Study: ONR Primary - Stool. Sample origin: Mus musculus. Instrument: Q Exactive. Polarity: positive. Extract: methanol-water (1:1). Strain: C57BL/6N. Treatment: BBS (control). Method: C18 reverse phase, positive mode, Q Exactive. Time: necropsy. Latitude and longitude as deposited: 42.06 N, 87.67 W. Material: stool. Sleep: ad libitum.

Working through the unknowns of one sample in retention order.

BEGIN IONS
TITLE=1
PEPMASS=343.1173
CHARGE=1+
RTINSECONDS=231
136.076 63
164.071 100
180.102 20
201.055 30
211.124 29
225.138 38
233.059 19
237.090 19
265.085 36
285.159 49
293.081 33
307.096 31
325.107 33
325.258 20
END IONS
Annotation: Best ion formula, uncertain: C19H19O6+.

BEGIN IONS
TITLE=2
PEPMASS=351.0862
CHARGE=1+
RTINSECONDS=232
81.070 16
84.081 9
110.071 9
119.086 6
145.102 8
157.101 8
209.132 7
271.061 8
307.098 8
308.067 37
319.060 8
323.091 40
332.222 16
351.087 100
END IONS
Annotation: Neutral losses: CO to 323.091, CH4O to 319.060. Small ions: 145.102 C11H13+, 119.086 C9H11+, 110.071 C5H8N3+, 84.081 C5H10N+, 81.070 C6H9+. Possible markers: 110.071 (histidine immonium), 84.081 (lysine or pipecolate immonium).

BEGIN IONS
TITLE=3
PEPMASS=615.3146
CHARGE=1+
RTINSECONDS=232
146.058 9 C7H9NNaO+
148.073 26 C7H11NNaO+
190.084 33 C9H13NNaO2+
202.084 100 C10H13NNaO2+
313.152 28
315.168 17
325.153 24 C17H22N2NaO3+
365.148 20
366.155 32
367.160 11
490.231 30 C26H33N3NaO5+
491.238 16 C26H34N3NaO5+•
492.248 13
615.316 52 C33H44N4NaO6+ (precursor)
END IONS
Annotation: [M+Na]+ of C33H44N4O6; best candidate, uncertain: Urobilinogen, CCC1=C(C)C(Cc2[nH]c(Cc3[nH]c(CC4NC(=O)C(C)=C4CC)c(C)c3CCC(=O)O)c(CCC(=O)O)c2C)NC1=O. Class: Tetrapyrroles and derivatives. (p = 0.64).
Candidates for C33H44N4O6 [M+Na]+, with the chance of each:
  Urobilinogen, CCC1=C(C)C(Cc2[nH]c(Cc3[nH]c(CC4NC(=O)C(C)=C4CC)c(C)c3CCC(=O)O)c(CCC(=O)O)c2C)NC1=O, p=64%
  CCC1=C(C)C(Cc2[nH]c(Cc3[nH]c(CC4NC(=O)C(CC)=C4C)c(C)c3CCC(=O)O)c(CCC(=O)O)c2C)NC1=O, p=4%
  not listed, p=32%

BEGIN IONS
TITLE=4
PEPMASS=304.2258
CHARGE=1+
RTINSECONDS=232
69.070 2 C5H9+
81.070 3 C6H9+
93.070 4 C7H9+
95.085 4 C7H11+
107.085 4 C8H11+
109.101 3 C8H13+
119.086 2 C9H11+
121.101 3 C9H13+
124.076 4 C7H10NO+
158.118 5 C8H16NO2+
180.102 17 C10H14NO2+
181.105 4
287.164 4
304.227 100 C19H30NO2+ (precursor)
END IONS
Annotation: Best ion formula, uncertain: C19H30NO2+. (p = 0.79)

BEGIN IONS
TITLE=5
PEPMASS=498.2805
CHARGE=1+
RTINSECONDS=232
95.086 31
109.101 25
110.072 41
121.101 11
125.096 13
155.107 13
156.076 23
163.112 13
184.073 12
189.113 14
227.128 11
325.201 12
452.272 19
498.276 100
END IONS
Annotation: Formula candidates: C24H40N3O8+ (score 0.78, explains 94%). If right, neutral C24H39N3O8, [M+H]+. If C24H40N3O8+: fragments: 325.201 C18H29O5+, 227.128 C12H19O4+, 189.113 C9H17O4+, 163.112 C11H15O+, 156.076 C6H10N3O2+, 155.107 C9H15O2+, 125.096 C8H13O+, 121.101 C9H13+, 110.072 C5H8N3+, 109.101 C8H13+, 95.086 C7H11+.

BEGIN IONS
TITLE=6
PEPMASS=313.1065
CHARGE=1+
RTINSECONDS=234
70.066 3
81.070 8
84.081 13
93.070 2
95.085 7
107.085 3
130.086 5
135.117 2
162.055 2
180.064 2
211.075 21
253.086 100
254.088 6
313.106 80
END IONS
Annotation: Neutral losses: C2H4O2 to 253.086. Small ions: 130.086 C6H12NO2+, 95.085 C7H11+, 84.081 C5H10N+, 81.070 C6H9+. Formula candidates: C10H21N2O7S+ (score 0.12, explains 88%).

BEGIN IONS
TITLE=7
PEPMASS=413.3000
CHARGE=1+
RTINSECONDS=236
70.065 4 C4H8N+
81.070 5 C6H9+
86.060 4 C4H8NO+
95.085 5 C7H11+
107.086 4 C8H11+
109.102 4 C8H13+
130.086 5 C6H12NO2+
177.054 5 C10H9O3+
204.105 4
210.148 4 C12H20NO2+
334.237 28 C20H32NO3+ (C2H9NO2 lost)
352.248 4 C20H34NO4+ (C2H7NO lost)
395.291 4 C22H39N2O4+ (H2O lost)
413.301 100 C22H41N2O5+ (precursor)
END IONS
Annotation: Best ion formula, uncertain: C22H41N2O5+. This scan alone may not settle the call. (p = 0.79)

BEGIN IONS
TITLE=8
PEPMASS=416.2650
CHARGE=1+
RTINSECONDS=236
69.070 7 C5H9+
81.070 12 C6H9+
84.081 14 C5H10N+
88.076 6 C4H10NO+
97.101 14 C7H13+
99.081 6 C6H11O+
125.096 13 C8H13O+
130.050 7 C5H8NO3+
138.091 6 C8H12NO+
174.149 14 C9H20NO2+
182.154 18 C11H20NO+
380.243 21 C21H34NO5+ (2 H2O lost)
398.254 100 C21H36NO6+ (H2O lost)
416.266 49 C21H38NO7+ (precursor)
END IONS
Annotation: Best ion formula, uncertain: C21H38NO7+. (p = 0.50)

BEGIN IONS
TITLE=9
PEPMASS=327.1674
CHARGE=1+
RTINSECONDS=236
67.055 12 C5H7+
81.070 11 C6H9+
84.081 5 C5H10N+
93.070 14 C7H9+
95.049 12 C6H7O+
95.086 14 C7H11+
105.070 6 C8H9+
107.086 10 C8H11+
111.081 5 C7H11O+
121.101 5 C9H13+
123.081 6 C8H11O+
202.084 45 C10H13NNaO2+
291.197 17
327.169 100 C17H24N2NaO3+ (precursor)
END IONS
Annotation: Best ion formula, uncertain: C17H24N2NaO3+. This scan alone may not settle the call. (p = 0.81)

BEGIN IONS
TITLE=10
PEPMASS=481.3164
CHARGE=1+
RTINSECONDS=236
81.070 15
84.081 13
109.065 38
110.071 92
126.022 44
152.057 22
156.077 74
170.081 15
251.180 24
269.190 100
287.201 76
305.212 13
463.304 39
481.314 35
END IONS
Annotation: Small ions: 156.077 C6H10N3O2+, 110.071 C5H8N3+, 109.065 C7H9O+, 84.081 C5H10N+, 81.070 C6H9+. Possible markers: 110.071 (histidine immonium).

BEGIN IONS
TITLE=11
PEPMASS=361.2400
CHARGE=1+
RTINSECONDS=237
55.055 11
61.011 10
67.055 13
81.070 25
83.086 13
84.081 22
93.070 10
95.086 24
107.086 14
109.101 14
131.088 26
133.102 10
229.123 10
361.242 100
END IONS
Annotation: Small ions: 133.102 C10H13+, 109.101 C8H13+, 107.086 C8H11+, 95.086 C7H11+, 93.070 C7H9+, 84.081 C5H10N+, 83.086 C6H11+, 81.070 C6H9+, 67.055 C5H7+, 55.055 C4H7+. Possible markers: 84.081 (lysine or pipecolate immonium).

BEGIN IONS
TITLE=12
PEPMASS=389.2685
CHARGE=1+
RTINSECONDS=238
81.070 18 C6H9+
86.060 18
93.070 23 C7H9+
95.086 37 C7H11+
104.071 64
145.102 17 C11H13+
157.102 29 C12H13+
159.117 22 C12H15+
173.132 11 C13H17+
175.112 25 C12H15O+
197.132 18 C15H17+
335.237 31 C24H31O+ (3 H2O lost)
353.248 100 C24H33O2+ (2 H2O lost)
371.258 75 C24H35O3+ (H2O lost)
END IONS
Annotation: Best ion formula, uncertain: C24H37O4+. Class: Steroids and steroid derivatives. (p = 0.76)

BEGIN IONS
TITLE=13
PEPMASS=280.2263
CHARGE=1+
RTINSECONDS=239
55.055 2 C4H7+
67.055 9 C5H7+
69.070 2 C5H9+
81.070 12 C6H9+
93.070 2 C7H9+
95.085 9 C7H11+
109.064 2 C7H9O+
109.101 5 C8H13+
123.117 2 C9H15+
167.094 5 C9H13NO2+•
178.122 2
180.138 6 C11H18NO+
236.200 2 C15H26NO+ (C2H4O lost)
280.227 100 C17H30NO2+ (precursor)
END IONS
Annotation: Composition C17H30NO2+; not identified further. This scan alone may not settle the call. (p = 0.92)

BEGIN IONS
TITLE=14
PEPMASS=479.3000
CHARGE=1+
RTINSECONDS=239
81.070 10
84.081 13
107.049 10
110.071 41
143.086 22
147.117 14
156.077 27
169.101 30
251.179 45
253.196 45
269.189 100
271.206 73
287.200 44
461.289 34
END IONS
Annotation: Neutral losses: H2O to 461.289. Small ions: 169.101 C13H13+, 156.077 C6H10N3O2+, 147.117 C11H15+, 143.086 C11H11+, 110.071 C5H8N3+, 107.049 C7H7O+, 84.081 C5H10N+, 81.070 C6H9+. Possible markers: 110.071 (histidine immonium). Formula candidates: C28H39N4O3+ (score 0.09, explains 97%).

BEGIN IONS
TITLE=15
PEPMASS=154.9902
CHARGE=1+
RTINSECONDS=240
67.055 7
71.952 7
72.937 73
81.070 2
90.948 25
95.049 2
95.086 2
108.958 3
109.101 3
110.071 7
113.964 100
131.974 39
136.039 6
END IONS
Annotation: Reads as inorganic or metal-containing ion. (p = 0.80)
